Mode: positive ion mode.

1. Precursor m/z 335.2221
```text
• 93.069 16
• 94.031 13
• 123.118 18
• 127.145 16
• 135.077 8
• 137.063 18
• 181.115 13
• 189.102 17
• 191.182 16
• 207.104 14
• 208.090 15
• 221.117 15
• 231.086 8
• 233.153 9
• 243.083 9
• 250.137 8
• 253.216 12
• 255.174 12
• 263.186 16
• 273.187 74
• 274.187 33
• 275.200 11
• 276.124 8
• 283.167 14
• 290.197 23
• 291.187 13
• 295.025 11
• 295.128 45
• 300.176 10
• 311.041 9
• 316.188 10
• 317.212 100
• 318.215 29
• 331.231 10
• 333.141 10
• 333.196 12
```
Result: Losses from the precursor: H2O to 317.212, C2H4O2 to 275.200. Small ions: 123.118 C9H15+, 93.069 C7H9+. Retention 286 s.

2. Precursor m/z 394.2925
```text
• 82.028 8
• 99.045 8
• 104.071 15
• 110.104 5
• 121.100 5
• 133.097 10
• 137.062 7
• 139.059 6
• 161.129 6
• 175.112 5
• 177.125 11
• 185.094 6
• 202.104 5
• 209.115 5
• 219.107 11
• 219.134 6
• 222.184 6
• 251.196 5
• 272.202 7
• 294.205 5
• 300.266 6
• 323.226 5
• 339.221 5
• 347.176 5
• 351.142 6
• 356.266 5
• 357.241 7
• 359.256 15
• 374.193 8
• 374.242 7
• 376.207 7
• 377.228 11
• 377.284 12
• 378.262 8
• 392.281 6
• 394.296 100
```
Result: Best ion formula, uncertain: C23H40NO4+. This scan alone may not settle the call. Retention 287 s.

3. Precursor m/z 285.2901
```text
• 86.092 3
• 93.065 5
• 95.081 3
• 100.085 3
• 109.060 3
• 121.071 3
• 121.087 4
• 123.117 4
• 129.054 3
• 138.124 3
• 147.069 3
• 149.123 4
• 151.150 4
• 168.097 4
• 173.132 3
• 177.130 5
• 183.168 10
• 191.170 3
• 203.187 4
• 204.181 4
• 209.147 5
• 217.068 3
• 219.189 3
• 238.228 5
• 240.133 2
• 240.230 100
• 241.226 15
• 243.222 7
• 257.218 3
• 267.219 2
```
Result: Tentative formulas, best first: C17H37N2O+ 0.14. Retention 290 s.

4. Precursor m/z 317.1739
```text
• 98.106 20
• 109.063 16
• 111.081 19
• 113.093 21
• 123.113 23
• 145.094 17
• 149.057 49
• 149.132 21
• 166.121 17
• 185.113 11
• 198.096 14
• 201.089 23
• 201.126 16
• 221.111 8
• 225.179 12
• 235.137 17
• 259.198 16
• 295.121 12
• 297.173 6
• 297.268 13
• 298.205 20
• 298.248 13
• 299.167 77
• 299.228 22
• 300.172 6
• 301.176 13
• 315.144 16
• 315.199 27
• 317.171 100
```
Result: Small ions: 149.132 C11H17+, 111.081 C7H11O+. Retention 290 s.

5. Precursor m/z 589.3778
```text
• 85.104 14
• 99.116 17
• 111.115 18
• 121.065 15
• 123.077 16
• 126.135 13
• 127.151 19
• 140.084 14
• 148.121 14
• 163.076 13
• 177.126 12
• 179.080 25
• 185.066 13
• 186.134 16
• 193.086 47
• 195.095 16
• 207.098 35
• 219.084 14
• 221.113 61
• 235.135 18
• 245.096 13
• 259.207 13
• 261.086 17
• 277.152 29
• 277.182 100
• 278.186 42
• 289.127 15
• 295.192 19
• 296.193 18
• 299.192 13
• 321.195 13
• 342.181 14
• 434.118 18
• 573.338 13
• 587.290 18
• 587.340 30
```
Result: Composition C28H61O8S2+; not identified further. This scan alone may not settle the call. Much of the strong signal is not assigned to this ion. Retention 290 s.

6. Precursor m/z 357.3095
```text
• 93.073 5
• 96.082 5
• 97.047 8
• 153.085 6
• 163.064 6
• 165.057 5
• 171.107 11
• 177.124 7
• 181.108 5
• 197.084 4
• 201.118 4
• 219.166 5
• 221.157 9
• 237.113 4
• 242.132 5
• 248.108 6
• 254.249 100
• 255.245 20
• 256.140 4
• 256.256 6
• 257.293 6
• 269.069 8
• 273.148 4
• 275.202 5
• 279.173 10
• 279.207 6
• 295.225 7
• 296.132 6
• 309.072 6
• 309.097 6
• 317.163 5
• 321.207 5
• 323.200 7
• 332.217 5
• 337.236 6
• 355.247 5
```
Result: Ion C20H41N2O3+, likely [M+H]+ of C20H40N2O3; structure open. This scan alone may not settle the call. Estimated probability 0.73. Retention 292 s.
Possible structures for C20H40N2O3 [M+H]+ (probability): carboxymethyl-dimethyl-[3-(tridecanoylamino)propyl]azanium, CCCCCCCCCCCCC(=O)NCCC[N+](C)(C)CC(=O)[O-] 16% | CCCCCCCCCCCCCC(=O)NCC[N+](C)(C)CC(=O)[O-] (in silico) 5% | none of these 79%
Fragment ions: 96.082 C6H10N+ | 177.124 C7H17N2O3+ (loss of C13H24) | 254.249 C16H32NO+ (loss of C4H9NO2) | 257.293 C16H37N2+ (loss of C4H4O3)

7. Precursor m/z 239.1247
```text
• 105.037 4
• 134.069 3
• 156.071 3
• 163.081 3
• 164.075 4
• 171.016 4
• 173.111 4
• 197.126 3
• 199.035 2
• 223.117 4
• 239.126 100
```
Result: Best ion formula, uncertain: C11H20NaO4+. This scan alone may not settle the call. Retention 292 s.

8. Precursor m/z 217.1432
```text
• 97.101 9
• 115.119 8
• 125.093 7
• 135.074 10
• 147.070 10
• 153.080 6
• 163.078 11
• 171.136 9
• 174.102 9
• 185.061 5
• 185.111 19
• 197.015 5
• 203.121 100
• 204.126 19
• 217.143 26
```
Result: Best ion formula, uncertain: C11H21O4+. Much of the strong signal is not assigned to this ion. Retention 293 s.

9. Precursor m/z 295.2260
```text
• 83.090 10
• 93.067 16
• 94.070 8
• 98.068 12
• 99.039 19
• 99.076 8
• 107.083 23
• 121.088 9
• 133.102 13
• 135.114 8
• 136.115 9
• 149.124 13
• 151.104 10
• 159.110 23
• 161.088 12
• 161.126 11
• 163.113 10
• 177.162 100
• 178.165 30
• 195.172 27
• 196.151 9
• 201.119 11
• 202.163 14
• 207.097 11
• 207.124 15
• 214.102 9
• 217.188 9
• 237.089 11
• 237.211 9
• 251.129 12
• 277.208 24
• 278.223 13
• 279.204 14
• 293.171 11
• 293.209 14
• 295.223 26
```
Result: Best ion formula, uncertain: C18H31O3+. Much of the strong signal is not assigned to this ion. Retention 293 s.

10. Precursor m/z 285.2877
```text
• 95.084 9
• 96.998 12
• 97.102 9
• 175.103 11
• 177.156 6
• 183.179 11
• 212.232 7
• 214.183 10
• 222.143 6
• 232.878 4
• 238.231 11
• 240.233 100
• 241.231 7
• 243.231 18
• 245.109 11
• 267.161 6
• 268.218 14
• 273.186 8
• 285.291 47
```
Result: Ion C17H37N2O+, likely [M+H]+ of C17H36N2O; structure open. This scan alone may not settle the call. Estimated probability 0.75. Retention 293 s.
Possible structures for C17H36N2O [M+H]+ (probability): N-[3-(Dimethylamino)propyl]dodecanamide, CCCCCCCCCCCC(=O)NCCCN(C)C 7% | N-[2-(dimethylamino)ethyl]tridecanamide, CCCCCCCCCCCCC(=O)NCCN(C)C 4% | none of these 89%
Fragment ions: 95.084 C7H11+ (loss of C10H26N2O) | 97.102 C7H13+ (loss of C10H24N2O) | 240.233 C15H30NO+ (loss of C2H7N) | 285.291 C17H37N2O+ (precursor)

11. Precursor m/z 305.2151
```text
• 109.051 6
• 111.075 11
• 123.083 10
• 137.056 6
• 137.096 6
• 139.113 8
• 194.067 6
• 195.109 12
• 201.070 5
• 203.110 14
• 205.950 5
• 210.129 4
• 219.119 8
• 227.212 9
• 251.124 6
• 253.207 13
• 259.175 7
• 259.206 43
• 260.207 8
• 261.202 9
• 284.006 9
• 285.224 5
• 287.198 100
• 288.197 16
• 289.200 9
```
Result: Best ion formula, uncertain: C16H33O3S+. This scan alone may not settle the call. Much of the strong signal is not assigned to this ion. Retention 302 s.

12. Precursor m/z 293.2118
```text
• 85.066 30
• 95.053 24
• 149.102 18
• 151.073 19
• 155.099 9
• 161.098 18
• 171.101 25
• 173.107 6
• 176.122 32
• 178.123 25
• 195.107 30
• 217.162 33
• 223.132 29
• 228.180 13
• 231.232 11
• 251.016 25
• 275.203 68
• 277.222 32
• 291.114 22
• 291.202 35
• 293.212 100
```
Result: Best ion formula, uncertain: C18H29O3+. This scan alone may not settle the call. Retention 305 s.

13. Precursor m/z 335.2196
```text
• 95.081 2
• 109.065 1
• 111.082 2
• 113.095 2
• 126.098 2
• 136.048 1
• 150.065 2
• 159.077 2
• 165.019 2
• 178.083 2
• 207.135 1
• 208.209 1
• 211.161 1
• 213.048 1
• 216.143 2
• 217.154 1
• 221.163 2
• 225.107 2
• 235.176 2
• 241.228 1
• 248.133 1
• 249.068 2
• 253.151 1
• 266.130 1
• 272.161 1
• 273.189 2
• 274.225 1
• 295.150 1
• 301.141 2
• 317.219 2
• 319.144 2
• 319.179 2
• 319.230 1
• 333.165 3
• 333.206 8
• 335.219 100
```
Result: Best ion formula, uncertain: C20H31O4+. This scan alone may not settle the call. Retention 308 s.

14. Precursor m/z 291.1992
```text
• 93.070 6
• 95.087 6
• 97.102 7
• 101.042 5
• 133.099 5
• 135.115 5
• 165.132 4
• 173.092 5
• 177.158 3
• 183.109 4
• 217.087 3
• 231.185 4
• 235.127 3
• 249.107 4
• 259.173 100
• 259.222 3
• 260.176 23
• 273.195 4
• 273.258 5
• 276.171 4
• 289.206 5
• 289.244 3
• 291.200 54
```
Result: Best ion formula, uncertain: C15H31O3S+. Estimated probability 0.53. Retention 308 s.
Possible structures for C15H30O3S [M+H]+ (probability): 12-(2-methoxyethylsulfanyl)dodecanoic acid, COCCSCCCCCCCCCCCC(=O)O 35% | none of these 65%
Fragment ions: 93.070 C7H9+ (loss of C8H22O3S) | 97.102 C7H13+ (loss of C8H18O3S) | 101.042 C5H9S+ (loss of C10H22O3) | 259.173 C14H27O2S+ (loss of CH4O) | 291.200 C15H31O3S+ (precursor)

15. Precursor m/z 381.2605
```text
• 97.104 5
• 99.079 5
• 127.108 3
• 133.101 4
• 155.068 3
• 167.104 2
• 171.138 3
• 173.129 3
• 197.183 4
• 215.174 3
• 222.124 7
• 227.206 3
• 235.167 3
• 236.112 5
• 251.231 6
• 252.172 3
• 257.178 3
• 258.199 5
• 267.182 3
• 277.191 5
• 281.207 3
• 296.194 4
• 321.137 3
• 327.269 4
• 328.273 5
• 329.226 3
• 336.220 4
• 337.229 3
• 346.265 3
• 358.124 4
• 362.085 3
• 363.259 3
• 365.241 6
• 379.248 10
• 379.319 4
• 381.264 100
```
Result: Best ion formula, uncertain: C22H37O5+. This scan alone may not settle the call. Retention 310 s.

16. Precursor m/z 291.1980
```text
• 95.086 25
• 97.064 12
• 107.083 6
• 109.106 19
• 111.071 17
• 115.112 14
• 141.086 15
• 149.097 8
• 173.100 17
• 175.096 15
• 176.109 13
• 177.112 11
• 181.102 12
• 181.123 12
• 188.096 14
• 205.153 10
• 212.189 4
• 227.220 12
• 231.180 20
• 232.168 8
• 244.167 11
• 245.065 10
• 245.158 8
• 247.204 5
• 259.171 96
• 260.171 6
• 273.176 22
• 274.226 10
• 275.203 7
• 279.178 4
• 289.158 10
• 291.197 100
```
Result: Losses from the precursor: CH4O to 259.171. Small ions: 149.097 C10H13O+, 95.086 C7H11+. Tentative formulas, best first: C15H31O3S+ 0.10. Retention 310 s.

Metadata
Sample origin: Homo sapiens
MS platform: maXis
Preparation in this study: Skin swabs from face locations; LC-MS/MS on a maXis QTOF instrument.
Treatment: Colgate facial cleanser
Time: day 1, 8 hours after first use
Material: facial skin swab
Dataset: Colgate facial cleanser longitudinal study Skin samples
